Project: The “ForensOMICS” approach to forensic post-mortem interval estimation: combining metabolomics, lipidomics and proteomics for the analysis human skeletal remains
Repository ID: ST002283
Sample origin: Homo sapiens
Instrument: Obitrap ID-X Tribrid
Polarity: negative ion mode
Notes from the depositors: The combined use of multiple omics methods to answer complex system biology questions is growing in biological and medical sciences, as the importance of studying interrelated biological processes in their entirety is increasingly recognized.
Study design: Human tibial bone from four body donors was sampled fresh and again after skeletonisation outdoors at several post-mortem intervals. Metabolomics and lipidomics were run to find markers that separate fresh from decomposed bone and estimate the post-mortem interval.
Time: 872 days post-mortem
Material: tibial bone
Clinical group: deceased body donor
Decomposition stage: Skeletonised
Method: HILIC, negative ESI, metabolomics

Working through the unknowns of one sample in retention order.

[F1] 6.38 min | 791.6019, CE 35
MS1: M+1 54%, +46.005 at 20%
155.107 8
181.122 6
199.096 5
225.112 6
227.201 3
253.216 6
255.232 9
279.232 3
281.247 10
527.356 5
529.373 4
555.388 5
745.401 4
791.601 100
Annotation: Best ion formula, uncertain: C47H83O9-. Confidence 0.90.
Fragment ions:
155.107: C9H15O2-
181.122: C11H17O2-
199.096: C10H15O4-
225.112: C12H17O4-
227.201: C14H27O2-
253.216: C16H29O2-
255.232: C16H31O2-
279.232: C18H31O2-
281.247: C18H33O2-
527.356: C29H51O8-
529.373: C29H53O8-
555.388: C31H55O8-
791.601: precursor

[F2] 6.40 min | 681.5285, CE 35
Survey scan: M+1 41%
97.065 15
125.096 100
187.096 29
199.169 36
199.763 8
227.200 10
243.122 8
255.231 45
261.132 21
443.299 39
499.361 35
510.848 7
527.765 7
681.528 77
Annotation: Best ion formula, uncertain: C40H73O8-.
Fragment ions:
97.065: C6H9O-
125.096: C8H13O-
187.096: C9H15O4-
199.169: C12H23O2-
227.200: C14H27O2-
243.122: C12H19O5-
255.231: C16H31O2-
261.132: C12H21O6-
443.299: C24H43O7-
499.361: C28H51O7-
681.528: precursor

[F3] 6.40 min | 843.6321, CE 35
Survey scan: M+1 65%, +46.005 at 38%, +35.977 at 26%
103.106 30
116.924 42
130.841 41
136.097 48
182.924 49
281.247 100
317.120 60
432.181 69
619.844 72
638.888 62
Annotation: Best ion formula, uncertain: C51H87O9-. A better scan would help confirm this. Some main peaks are unassigned, so the spectrum may be mixed.

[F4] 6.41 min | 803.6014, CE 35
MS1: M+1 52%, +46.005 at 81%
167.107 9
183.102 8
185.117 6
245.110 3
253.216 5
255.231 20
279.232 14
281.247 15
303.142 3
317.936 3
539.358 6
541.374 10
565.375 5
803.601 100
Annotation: Best ion formula, uncertain: C48H83O9-.
Fragment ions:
167.107: C10H15O2-
183.102: C10H15O3-
185.117: C10H17O3-
253.216: C16H29O2-
255.231: C16H31O2-
279.232: C18H31O2-
281.247: C18H33O2-
303.142: C14H23O7-
539.358: C30H51O8-
541.374: C30H53O8-
565.375: C32H53O8-
803.601: precursor

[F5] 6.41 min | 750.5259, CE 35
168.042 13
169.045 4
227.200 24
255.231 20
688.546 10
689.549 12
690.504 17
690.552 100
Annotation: The ion is C39H77NO10P-. A better scan would help confirm this. The spectrum may be mixed.

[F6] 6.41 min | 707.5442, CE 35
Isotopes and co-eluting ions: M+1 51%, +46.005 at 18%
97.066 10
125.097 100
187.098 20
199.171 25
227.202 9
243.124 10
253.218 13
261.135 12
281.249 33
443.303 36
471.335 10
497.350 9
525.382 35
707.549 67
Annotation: Best ion formula, uncertain: C42H75O8-.
Fragment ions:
97.066: C6H9O-
125.097: C8H13O-
187.098: C9H15O4-
199.171: C12H23O2-
227.202: C14H27O2-
243.124: C12H19O5-
253.218: C16H29O2-
261.135: C12H21O6-
281.249: C18H33O2-
443.303: C24H43O7-
471.335: C26H47O7-
497.350: C28H49O7-
525.382: C30H53O7-
707.549: precursor

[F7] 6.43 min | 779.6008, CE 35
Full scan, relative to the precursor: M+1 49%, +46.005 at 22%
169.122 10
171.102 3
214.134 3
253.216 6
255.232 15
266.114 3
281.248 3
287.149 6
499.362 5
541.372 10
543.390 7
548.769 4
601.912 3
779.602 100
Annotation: Best ion formula, uncertain: C46H83O9-.
Fragment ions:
169.122: C10H17O2-
171.102: C9H15O3-
253.216: C16H29O2-
255.232: C16H31O2-
281.248: C18H33O2-
287.149: C14H23O6-
499.362: C28H51O7-
541.372: C30H53O8-
543.390: C30H55O8-
779.602: precursor

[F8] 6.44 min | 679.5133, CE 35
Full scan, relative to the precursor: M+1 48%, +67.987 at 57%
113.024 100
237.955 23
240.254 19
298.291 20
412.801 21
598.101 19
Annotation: Best ion formula, uncertain: C40H71O8-. Some main peaks are unassigned, so the spectrum may be mixed.

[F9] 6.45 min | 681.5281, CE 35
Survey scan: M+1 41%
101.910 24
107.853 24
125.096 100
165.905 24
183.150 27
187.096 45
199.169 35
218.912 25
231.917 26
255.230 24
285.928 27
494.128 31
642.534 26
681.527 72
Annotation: The ion is C40H73O8-. A better scan would help confirm this.

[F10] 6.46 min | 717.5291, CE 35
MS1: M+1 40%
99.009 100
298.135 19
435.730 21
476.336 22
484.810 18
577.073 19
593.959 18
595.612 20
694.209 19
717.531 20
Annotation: Tentative formulas, best first: C43H73O8-, score 0.13. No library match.

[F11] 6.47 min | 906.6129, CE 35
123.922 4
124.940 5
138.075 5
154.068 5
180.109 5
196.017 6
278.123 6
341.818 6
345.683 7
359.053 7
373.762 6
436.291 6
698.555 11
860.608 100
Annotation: Best ion formula, uncertain: C47H88NO15-. A better scan would help confirm this. Confidence 0.70.
Fragment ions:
278.123: C11H20NO7-
436.291: C21H42NO8-
698.555: C40H76NO8-
860.608: C46H86NO13-

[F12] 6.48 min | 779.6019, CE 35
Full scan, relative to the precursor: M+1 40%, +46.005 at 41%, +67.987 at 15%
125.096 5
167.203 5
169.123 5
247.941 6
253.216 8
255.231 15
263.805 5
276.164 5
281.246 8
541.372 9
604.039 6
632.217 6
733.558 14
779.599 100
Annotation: Best ion formula, uncertain: C46H83O9-.
Fragment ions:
125.096: C8H13O-
169.123: C10H17O2-
253.216: C16H29O2-
255.231: C16H31O2-
281.246: C18H33O2-
541.372: C30H53O8-
733.558: C44H77O8-
779.599: precursor

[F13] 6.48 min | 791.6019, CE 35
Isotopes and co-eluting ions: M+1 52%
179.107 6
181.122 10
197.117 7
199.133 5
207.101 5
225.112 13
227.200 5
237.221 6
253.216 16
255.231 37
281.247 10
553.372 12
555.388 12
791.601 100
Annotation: Best ion formula, uncertain: C47H83O9-. Confidence 0.67.
Fragment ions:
179.107: C11H15O2-
181.122: C11H17O2-
197.117: C11H17O3-
199.133: C11H19O3-
207.101: C12H15O3-
225.112: C12H17O4-
227.200: C14H27O2-
237.221: C16H29O-
253.216: C16H29O2-
255.231: C16H31O2-
281.247: C18H33O2-
553.372: C31H53O8-
555.388: C31H55O8-
791.601: precursor

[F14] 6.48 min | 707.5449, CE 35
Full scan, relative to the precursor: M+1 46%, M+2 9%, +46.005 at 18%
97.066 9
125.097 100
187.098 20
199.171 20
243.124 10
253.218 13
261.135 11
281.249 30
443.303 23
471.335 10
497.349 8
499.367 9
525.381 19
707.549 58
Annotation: Best ion formula, uncertain: C42H75O8-.
Fragment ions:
97.066: C6H9O-
125.097: C8H13O-
187.098: C9H15O4-
199.171: C12H23O2-
243.124: C12H19O5-
253.218: C16H29O2-
261.135: C12H21O6-
281.249: C18H33O2-
443.303: C24H43O7-
471.335: C26H47O7-
497.349: C28H49O7-
525.381: C30H53O7-
707.549: precursor

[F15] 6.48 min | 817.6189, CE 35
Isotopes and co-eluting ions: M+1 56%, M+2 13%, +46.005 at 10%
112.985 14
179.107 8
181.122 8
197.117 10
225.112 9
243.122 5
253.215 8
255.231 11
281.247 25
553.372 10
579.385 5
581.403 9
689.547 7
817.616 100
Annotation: Best ion formula, uncertain: C49H85O9-.
Fragment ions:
179.107: C11H15O2-
181.122: C11H17O2-
197.117: C11H17O3-
225.112: C12H17O4-
243.122: C12H19O5-
253.215: C16H29O2-
255.231: C16H31O2-
281.247: C18H33O2-
553.372: C31H53O8-
579.385: C33H55O8-
581.403: C33H57O8-
689.547: C46H73O4-
817.616: precursor

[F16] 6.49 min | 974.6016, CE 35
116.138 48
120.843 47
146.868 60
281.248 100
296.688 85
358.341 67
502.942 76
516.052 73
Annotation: Best ion formula, uncertain: C48H89NNaO17-. Another ion of the same compound would help confirm this.

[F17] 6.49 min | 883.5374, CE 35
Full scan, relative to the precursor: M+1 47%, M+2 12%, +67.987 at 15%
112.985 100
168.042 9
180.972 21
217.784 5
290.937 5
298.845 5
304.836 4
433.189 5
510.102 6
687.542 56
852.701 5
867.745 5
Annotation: Best ion formula, uncertain: C47H80O13P-. A better scan would help confirm this. Some main peaks are unassigned, so the spectrum may be mixed.

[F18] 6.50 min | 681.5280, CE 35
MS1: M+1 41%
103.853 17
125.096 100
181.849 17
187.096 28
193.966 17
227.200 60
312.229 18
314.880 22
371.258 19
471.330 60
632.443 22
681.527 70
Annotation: Best ion formula, uncertain: C40H73O8-.
Fragment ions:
125.096: C8H13O-
187.096: C9H15O4-
227.200: C14H27O2-
371.258: C24H35O3-
471.330: C26H47O7-
681.527: precursor

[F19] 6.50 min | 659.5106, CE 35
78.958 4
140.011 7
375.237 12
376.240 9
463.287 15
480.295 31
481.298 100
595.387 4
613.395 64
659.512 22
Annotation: Best ion formula, uncertain: C36H72N2O6P-. Some main peaks are unassigned, so the spectrum may be mixed. The spectrum may be mixed.

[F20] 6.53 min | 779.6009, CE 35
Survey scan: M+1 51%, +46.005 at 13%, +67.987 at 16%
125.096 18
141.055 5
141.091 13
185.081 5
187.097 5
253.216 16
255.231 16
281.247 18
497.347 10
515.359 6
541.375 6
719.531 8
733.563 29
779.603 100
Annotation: Best ion formula, uncertain: C46H83O9-.
Fragment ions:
125.096: C8H13O-
141.055: C7H9O3-
141.091: C8H13O2-
185.081: C9H13O4-
187.097: C9H15O4-
253.216: C16H29O2-
255.231: C16H31O2-
281.247: C18H33O2-
497.347: C28H49O7-
515.359: C28H51O8-
541.375: C30H53O8-
733.563: C44H77O8-
779.603: precursor

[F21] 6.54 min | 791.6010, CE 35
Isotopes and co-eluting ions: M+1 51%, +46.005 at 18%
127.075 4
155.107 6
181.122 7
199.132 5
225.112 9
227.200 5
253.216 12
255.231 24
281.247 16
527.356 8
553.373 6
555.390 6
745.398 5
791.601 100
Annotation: Best ion formula, uncertain: C47H83O9-. Confidence 0.67.
Fragment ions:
127.075: C7H11O2-
155.107: C9H15O2-
181.122: C11H17O2-
199.132: C11H19O3-
225.112: C12H17O4-
227.200: C14H27O2-
253.216: C16H29O2-
255.231: C16H31O2-
281.247: C18H33O2-
527.356: C29H51O8-
553.373: C31H53O8-
555.390: C31H55O8-
791.601: precursor

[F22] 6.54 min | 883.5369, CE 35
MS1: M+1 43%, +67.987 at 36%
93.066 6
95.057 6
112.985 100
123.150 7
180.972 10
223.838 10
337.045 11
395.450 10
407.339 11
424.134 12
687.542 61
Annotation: Best ion formula, uncertain: C47H80O13P-. A better scan would help confirm this. Some main peaks are unassigned, so the spectrum may be mixed.

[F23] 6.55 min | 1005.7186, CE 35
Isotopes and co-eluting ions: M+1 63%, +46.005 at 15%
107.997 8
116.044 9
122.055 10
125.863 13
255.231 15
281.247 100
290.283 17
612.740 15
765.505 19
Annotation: Best ion formula, uncertain: C58H102O11P-. Confidence 0.52.
Ranked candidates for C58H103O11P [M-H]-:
CCC=CCC=CCC=CCC=CCCC(=O)OC(CO)COP(=O)(O)OCC(COC(=O)CCCCCCCC=CCCCCCCCC)OC(=O)CCCCCCCCCCCCCCCCC, p=0.16
CCC=CCC=CCC=CCCCCCC(=O)OCC(COP(=O)(O)OCC(CO)OC(=O)CCCCCCCC=CCCCCCCCC)OC(=O)CCCCCCCC=CCCCCCCCC, p=0.08
CCC=CCC=CCC=CCC=CCCCCC(=O)OC(COC(=O)CCCCCCCC=CCCCCCCCC)COP(=O)(O)OCC(CO)OC(=O)CCCCCCCCCCCCCCC, p=0.06
CCC=CCC=CCC=CCCCCCC(=O)OC(CO)COP(=O)(O)OCC(COC(=O)CCCCCCCC=CCCCCCCCC)OC(=O)CCCCCCCC=CCCCCCCCC, p=0.04
something else, p=0.66
Fragment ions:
255.231: C16H31O2-
281.247: C18H33O2-
765.505: C43H74O9P-

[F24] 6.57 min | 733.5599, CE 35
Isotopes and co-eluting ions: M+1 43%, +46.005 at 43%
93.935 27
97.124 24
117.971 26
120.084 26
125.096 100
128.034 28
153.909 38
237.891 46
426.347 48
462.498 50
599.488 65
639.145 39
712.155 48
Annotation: Best ion formula, uncertain: C44H77O8-. A better scan would help confirm this.

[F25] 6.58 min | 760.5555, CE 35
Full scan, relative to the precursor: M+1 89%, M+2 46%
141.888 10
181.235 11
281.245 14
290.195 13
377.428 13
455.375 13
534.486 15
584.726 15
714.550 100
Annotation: The ion is C41H78NO11-. A better scan would help confirm this. Confidence 0.94.
Fragment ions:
281.245: C18H33O2-
290.195: C14H28NO5-
455.375: C27H51O5-
534.486: C34H64NO3-
714.550: C40H76NO9-

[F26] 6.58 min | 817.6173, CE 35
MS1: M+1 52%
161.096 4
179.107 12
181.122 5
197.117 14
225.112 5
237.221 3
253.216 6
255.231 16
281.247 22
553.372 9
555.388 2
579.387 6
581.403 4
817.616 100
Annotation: Best ion formula, uncertain: C49H85O9-.
Fragment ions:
161.096: C11H13O-
179.107: C11H15O2-
181.122: C11H17O2-
197.117: C11H17O3-
225.112: C12H17O4-
237.221: C16H29O-
253.216: C16H29O2-
255.231: C16H31O2-
281.247: C18H33O2-
553.372: C31H53O8-
555.388: C31H55O8-
579.387: C33H55O8-
581.403: C33H57O8-
817.616: precursor

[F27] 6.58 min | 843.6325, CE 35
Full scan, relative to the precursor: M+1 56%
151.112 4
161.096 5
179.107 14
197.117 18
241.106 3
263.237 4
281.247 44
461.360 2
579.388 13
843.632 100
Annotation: Best ion formula, uncertain: C51H87O9-.
Fragment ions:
151.112: C10H15O-
161.096: C11H13O-
179.107: C11H15O2-
197.117: C11H17O3-
241.106: C12H17O5-
263.237: C18H31O-
281.247: C18H33O2-
461.360: C29H49O4-
579.388: C33H55O8-
843.632: precursor

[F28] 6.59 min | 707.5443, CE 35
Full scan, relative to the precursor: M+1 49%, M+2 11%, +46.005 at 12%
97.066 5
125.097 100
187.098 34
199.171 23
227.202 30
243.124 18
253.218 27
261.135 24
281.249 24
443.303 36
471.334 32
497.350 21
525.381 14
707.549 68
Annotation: Best ion formula, uncertain: C42H75O8-.
Fragment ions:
97.066: C6H9O-
125.097: C8H13O-
187.098: C9H15O4-
199.171: C12H23O2-
227.202: C14H27O2-
243.124: C12H19O5-
253.218: C16H29O2-
261.135: C12H21O6-
281.249: C18H33O2-
443.303: C24H43O7-
471.334: C26H47O7-
497.350: C28H49O7-
525.381: C30H53O7-
707.549: precursor

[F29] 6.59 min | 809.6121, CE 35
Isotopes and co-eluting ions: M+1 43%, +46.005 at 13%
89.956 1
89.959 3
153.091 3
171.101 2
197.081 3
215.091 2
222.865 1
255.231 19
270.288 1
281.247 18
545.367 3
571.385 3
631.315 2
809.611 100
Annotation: Best ion formula, uncertain: C47H85O10-. Confidence 0.83.
Fragment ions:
153.091: C9H13O2-
171.101: C9H15O3-
197.081: C10H13O4-
215.091: C10H15O5-
255.231: C16H31O2-
281.247: C18H33O2-
545.367: C29H53O9-
571.385: C31H55O9-
809.611: precursor
